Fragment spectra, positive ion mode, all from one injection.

{"spectrum": "S1", "prec_mz": 494.3088, "z": "1+", "ms2": {"494.3086": [100, "precursor"], "476.2983": [68, "C27H42NO6+ loss of H2O"], "251.1801": 7, "250.1777": 8, "248.1630": [9, "C15H22NO2+"], "156.1008": [7, "C8H14NO2+"], "116.0700": [24, "C5H10NO2+"], "95.0849": [5, "C7H11+"], "84.0439": [12, "C4H6NO+"], "81.0694": [5, "C6H9+"]}}
Interpretation: Ion C27H44NO7+, likely [M+H]+ of C27H43NO7; structure open. Estimated probability 0.80. Retention 527 s.

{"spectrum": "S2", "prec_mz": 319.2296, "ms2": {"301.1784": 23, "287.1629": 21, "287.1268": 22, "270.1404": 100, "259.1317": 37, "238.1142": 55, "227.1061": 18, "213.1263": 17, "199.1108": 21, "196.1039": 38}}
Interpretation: Best ion formula, uncertain: C16H32NO5+. What was isolated is the M+1 isotope of that ion. Retention 500 s.

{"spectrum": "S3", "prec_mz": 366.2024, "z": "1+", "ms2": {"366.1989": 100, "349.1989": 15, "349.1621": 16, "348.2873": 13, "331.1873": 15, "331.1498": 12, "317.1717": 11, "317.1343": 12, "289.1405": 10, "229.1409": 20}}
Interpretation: No annotation. Retention 492 s.

{"spectrum": "S4", "prec_mz": 328.2828, "ms2": {"328.2855": [5, "precursor"], "186.1479": [100, "C10H20NO2+ loss of C9H18O"], "176.9880": 4, "174.9912": 12, "154.1218": [25, "C9H16NO+ loss of C10H22O2"], "142.1583": [33, "C9H20N+ loss of C10H18O3"], "109.1007": [5, "C8H13+"], "98.9836": 79}}
Interpretation: Ion formula C19H38NO3+; adduct and structure open. This scan alone may not settle the call. Estimated probability 0.97. Retention 519 s.

{"spectrum": "S5", "prec_mz": 265.1785, "z": "1+", "ms2": {"265.1784": [100, "precursor"], "233.1521": [90, "C15H21O2+ loss of CH4O"], "233.1167": 35, "215.1419": [18, "C15H19O+ loss of CH6O2"], "205.1574": [25, "C14H21O+ loss of C2H4O2"], "205.1211": [34, "C13H17O2+ loss of C3H8O"], "173.1316": [18, "C13H17+ loss of C3H8O3"], "149.0589": [21, "C9H9O2+ loss of C7H16O"], "135.0797": [15, "C9H11O+ loss of C7H14O2"], "95.0486": [30, "C6H7O+ loss of C10H18O2"]}}
Interpretation: Ion C16H25O3+, likely [M+H]+ of C16H24O3; structure open. Estimated probability 0.86. Retention 535 s.

{"spectrum": "S6", "prec_mz": 325.1611, "z": "1+", "ms2": {"325.1608": [100, "precursor"], "293.1370": 16, "271.1679": 6, "233.1158": [16, "C14H17O3+ loss of CH9NaO3"], "215.1056": [9, "C14H15O2+ loss of CH11NaO4"], "205.1213": [6, "C13H17O2+ loss of C2H9NaO4"], "187.1106": [6, "C13H15O+ loss of C2H11NaO5"], "159.1158": [6, "C12H15+ loss of C3H11NaO6"], "123.0796": [6, "C8H11O+"], "121.1005": [7, "C9H13+"]}}
Interpretation: Best ion formula, uncertain: C15H26NaO6+. Another ion of the same compound would help confirm this. Estimated probability 0.62. Retention 495 s.

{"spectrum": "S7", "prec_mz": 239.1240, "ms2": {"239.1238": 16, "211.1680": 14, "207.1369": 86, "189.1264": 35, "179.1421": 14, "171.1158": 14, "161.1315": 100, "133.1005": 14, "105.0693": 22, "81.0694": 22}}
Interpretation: Best ion formula, uncertain: C11H20NaO4+. Retention 507 s.

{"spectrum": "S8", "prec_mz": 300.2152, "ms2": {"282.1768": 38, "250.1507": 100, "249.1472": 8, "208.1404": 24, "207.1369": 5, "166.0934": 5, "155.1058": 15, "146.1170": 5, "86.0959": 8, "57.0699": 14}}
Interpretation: Ion formula C16H30NO4+; adduct and structure open. This scan alone may not settle the call. Much of the strong signal is not assigned to this ion. Retention 532 s.

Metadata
Source given for the study: environmental samples
Preparation in this study: PPL solid-phase extraction of DOM; reversed-phase LC-MS/MS, mostly positive mode, on Orbitrap instruments (Q Exactive, Q Exactive HF, LTQ Orbitrap Elite, ID-X).
Study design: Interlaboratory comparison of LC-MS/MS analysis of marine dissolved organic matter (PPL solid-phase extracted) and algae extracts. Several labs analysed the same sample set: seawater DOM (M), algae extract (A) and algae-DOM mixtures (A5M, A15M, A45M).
Extract: PPL solid-phase extraction
Material: algae extract 15% in marine DOM
Method: laboratory 30
Dataset: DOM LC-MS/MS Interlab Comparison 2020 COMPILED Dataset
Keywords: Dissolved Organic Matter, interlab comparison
